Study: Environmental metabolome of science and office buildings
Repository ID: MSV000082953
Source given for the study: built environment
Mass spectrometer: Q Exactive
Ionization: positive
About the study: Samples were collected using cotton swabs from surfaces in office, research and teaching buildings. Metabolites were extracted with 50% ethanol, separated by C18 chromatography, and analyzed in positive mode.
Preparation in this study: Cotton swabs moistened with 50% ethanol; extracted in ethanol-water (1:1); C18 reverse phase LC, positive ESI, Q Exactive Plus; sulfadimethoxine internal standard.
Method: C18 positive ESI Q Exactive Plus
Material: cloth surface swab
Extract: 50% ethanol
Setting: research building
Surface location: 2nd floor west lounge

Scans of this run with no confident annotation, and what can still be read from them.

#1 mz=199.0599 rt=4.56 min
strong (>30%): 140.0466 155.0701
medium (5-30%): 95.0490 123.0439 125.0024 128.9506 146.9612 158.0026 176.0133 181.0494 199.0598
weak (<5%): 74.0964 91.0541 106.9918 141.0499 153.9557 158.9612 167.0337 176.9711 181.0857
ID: Tentatively Syringic acid, COc1cc(C(=O)O)cc(OC)c1O or a related isomer (C9H10O5, [M+H]+). Class: Benzene and substituted derivatives. (p = 0.53).
Structure candidates for C9H10O5 [M+H]+, most likely first: Syringic acid, COc1cc(C(=O)O)cc(OC)c1O 41% | 3-Hydroxy-4,5-dimethoxybenzoic acid, COc1cc(C(=O)O)cc(O)c1OC 18% | not listed 41%
Peak assignments: 95.0490 C6H7O+ | 123.0439 C7H7O2+ | 140.0466 C7H8O3+• | 155.0701 C8H11O3+ | 181.0494 C9H9O4+ | 199.0598 precursor

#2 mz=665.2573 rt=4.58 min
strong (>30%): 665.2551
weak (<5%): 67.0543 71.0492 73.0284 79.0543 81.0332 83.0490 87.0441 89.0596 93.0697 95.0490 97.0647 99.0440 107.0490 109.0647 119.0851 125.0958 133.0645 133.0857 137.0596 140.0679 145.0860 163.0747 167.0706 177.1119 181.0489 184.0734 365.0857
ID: Fragments with one fitting formula: 167.0706 C9H11O3+, 145.0860 C7H13O3+, 137.0596 C8H9O2+, 133.0857 C6H13O3+, 125.0958 C8H13O+, 119.0851 C9H11+, 109.0647 C7H9O+, 107.0490 C7H7O+, 99.0440 C5H7O2+, 97.0647 C6H9O+, 95.0490 C6H7O+, 93.0697 C7H9+, 89.0596 C4H9O2+, 87.0441 C4H7O2+, 83.0490 C5H7O+, 81.0332 C5H5O+, 79.0543 C6H7+, 73.0284 C3H5O2+, 71.0492 C4H7O+, 67.0543 C5H7+. Candidate ion formulas, none certain: C36H41O12+ (95% of fragment height). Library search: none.

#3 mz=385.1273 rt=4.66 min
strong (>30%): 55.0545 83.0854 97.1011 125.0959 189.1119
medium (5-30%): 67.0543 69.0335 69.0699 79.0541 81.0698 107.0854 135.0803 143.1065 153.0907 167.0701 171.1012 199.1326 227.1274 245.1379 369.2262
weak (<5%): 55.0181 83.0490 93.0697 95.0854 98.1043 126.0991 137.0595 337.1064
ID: Candidate ion formulas, none certain: C21H21O7+ (94% of fragment height). Assuming C21H21O7+: fragment formulas: 337.1064 C20H17O5+, 171.1012 C9H15O3+, 167.0701 C9H11O3+, 153.0907 C9H13O2+, 137.0595 C8H9O2+, 135.0803 C9H11O+, 125.0959 C8H13O+, 107.0854 C8H11+, 97.1011 C7H13+, 83.0854 C6H11+, 81.0698 C6H9+, 79.0541 C6H7+, 69.0699 C5H9+, 69.0335 C4H5O+, 67.0543 C5H7+, 55.0545 C4H7+. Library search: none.
